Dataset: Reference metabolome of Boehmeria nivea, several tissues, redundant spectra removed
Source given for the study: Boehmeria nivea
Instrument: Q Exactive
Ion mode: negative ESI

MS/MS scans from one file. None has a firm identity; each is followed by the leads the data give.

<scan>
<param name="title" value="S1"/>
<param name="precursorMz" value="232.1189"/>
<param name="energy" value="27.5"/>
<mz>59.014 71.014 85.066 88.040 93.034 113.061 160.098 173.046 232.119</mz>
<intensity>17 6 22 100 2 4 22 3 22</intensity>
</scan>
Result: Fragments: 160.098 C7H14NO3-, 88.040 C3H6NO2-, 85.066 C5H9O-. C10H18NO5-; most likely C10H19NO5 as [M-H]-. No structure assigned.
Candidates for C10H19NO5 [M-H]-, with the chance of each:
  CC(C)(CCO)C(O)C(=O)NCCC(=O)O 0.24
  CC(O)C(C)(C)C(O)C(=O)NCCC(=O)O 0.05
  CCC(C)(CO)C(O)C(=O)NCCC(=O)O (in silico) 0.05
  none of these 0.66

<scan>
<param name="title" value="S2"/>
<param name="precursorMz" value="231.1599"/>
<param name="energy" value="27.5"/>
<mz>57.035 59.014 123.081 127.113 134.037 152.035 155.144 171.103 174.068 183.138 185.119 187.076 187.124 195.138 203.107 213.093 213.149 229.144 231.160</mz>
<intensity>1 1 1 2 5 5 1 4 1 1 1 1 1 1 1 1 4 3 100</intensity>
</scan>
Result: Losses from the precursor: H2O to 213.149, 2 H2O to 195.138, C2H6O to 185.119. Small ions: 127.113 C8H15O-, 59.014 C2H3O2-, 57.035 C3H5O-.

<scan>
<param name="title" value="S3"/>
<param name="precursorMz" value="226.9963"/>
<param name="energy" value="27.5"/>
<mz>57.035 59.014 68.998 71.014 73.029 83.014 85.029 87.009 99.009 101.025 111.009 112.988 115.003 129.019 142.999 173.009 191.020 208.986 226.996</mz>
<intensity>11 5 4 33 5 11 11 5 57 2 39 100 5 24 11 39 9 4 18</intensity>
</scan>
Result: C6H8ClO7-; most likely C6H9ClO7 as [M-H]-. No structure assigned.
Candidates, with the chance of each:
  O=C1OC(C(O)CO)C2(O)OC12O as [M+Cl]- 0.08
  5-[(1S)-1,2-dihydroxyethyl]-4-hydroperoxyoxolane-2,3-dione, O=C1OC(C(O)CO)C(OO)C1=O as [M+Cl]- 0.07
  5-[(1S)-1,2-dihydroxyethyl]-3,3-dihydroxyoxolane-2,4-dione, O=C1OC(C(O)CO)C(=O)C1(O)O as [M+Cl]- 0.06
  O=C(O)C(O)C(O)C(Cl)C(O)C(=O)O as [M-H]- (in silico) 0.04
  none of these 0.75

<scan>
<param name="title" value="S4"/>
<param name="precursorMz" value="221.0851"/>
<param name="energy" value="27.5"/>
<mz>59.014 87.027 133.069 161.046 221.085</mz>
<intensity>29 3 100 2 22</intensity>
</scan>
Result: Ranked ion formulas (unconfirmed): C9H17O4S- (score 0.87, explains 88%). Assuming C9H17O4S-: fragments: 133.069 C6H13OS-, 59.014 C2H3O2-.

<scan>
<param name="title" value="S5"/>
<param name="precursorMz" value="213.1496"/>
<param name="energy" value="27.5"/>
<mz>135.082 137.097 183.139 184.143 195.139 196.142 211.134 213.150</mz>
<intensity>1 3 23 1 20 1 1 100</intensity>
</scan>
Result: Losses from the precursor: H2O to 195.139, CH2O to 183.139. Assigned ions: 195.139 C12H19O2-, 183.139 C11H19O2-, 137.097 C9H13O-. C12H21O3-; most likely C12H22O3 as [M-H]-. No structure assigned.

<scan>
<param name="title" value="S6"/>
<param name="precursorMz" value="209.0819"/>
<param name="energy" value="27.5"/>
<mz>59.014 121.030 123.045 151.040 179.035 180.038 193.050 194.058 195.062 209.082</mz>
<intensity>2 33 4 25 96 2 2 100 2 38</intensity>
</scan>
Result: Fragment formulas: 179.035 C9H7O4-, 151.040 C8H7O3-, 123.045 C7H7O2-, 121.030 C7H5O2-. Tentatively Sinapyl alcohol, COc1cc(C=CCO)cc(OC)c1O (C11H14O4, [M-H]-).
Candidates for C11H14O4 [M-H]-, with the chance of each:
  Sinapyl alcohol, COc1cc(C=CCO)cc(OC)c1O 0.60
  Propiosyringone, CCC(=O)c1cc(OC)c(O)c(OC)c1 0.04
  none of these 0.36

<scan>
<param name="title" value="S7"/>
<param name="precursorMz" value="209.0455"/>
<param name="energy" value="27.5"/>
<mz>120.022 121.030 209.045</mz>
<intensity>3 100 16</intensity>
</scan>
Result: Tentatively 4-[(2-hydroxyethoxy)carbonyl]benzoic acid, O=C(O)c1ccc(C(=O)OCCO)cc1 (C10H10O5, [M-H]-).
Candidates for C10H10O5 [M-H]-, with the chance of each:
  4-[(2-hydroxyethoxy)carbonyl]benzoic acid, O=C(O)c1ccc(C(=O)OCCO)cc1 0.51
  none of these 0.49

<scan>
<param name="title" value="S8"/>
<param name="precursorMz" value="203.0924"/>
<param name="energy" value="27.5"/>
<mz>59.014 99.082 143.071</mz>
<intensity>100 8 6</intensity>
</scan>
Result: Fragment formulas: 143.071 C7H11O3-, 99.082 C6H11O-, 59.014 C2H3O2-. C9H15O5-; most likely C9H16O5 as [M-H]-. No structure assigned.

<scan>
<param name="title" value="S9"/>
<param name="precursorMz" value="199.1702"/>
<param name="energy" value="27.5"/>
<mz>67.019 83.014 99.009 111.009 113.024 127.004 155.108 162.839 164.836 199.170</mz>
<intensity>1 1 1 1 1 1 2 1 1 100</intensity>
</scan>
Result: Fragments: 155.108 C9H15O2-, 67.019 C4H3O-. Tentative composition C12H23O2-.

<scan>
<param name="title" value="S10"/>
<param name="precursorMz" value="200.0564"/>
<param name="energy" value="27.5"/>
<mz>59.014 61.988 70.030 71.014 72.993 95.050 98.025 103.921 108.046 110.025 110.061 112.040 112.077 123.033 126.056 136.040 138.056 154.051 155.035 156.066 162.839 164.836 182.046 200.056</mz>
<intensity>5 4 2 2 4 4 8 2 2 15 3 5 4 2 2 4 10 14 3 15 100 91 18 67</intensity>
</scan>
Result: Losses from the precursor: H2O to 182.046, CO2 to 156.066, CH2O2 to 154.051. Assigned ions: 182.046 C8H8NO4-, 156.066 C7H10NO3-, 110.025 C5H4NO2-. The ion is C8H10NO5-.

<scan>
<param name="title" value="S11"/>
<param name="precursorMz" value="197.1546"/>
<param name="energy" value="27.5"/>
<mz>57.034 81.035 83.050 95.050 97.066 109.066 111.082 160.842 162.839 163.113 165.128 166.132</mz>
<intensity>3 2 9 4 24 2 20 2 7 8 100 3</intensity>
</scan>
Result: Losses from the precursor: CH4O to 165.128. Fragments: 165.128 C11H17O-, 111.082 C7H11O-, 97.066 C6H9O-, 83.050 C5H7O-. Probably FA 11:1 methyl ester, C12H22O2, as [M-H]-.

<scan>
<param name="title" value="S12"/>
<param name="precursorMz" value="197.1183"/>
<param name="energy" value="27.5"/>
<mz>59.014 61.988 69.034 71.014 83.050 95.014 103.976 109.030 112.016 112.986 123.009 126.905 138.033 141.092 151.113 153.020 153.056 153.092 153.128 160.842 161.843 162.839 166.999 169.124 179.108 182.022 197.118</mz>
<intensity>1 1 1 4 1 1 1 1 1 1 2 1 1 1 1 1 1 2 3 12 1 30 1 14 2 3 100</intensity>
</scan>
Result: Losses from the precursor: CO to 169.124. Peaks explained: 179.108 C11H15O2-, 169.124 C10H17O2-, 153.128 C10H17O-, 153.092 C9H13O2-, 71.014 C3H3O2-, 69.034 C4H5O-. The ion is C11H17O3-.

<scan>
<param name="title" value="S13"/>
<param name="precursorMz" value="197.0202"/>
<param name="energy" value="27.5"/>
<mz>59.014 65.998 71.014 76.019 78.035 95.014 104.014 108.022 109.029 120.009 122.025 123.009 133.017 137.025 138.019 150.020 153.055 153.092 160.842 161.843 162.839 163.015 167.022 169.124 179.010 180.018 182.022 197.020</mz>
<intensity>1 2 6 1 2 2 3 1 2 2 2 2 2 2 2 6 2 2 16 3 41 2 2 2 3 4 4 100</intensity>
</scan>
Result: Assigned ions: 109.029 C6H5O2-, 71.014 C3H3O2-, 65.998 C3NO-. C7H5N2O5-; most likely C7H6N2O5 as [M-H]-. No structure assigned.

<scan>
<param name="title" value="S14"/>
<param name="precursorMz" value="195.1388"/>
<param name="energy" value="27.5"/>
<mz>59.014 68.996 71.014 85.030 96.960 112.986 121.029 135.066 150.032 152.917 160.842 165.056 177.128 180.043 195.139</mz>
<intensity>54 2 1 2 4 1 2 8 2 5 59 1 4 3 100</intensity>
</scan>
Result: The ion is C12H19O2-.

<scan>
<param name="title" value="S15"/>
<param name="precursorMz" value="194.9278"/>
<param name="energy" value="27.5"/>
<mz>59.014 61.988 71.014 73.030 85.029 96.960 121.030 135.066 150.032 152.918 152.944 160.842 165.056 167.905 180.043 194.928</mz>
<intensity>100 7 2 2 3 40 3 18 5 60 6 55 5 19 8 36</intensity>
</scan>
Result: Losses from the precursor: C2H2O to 152.918.
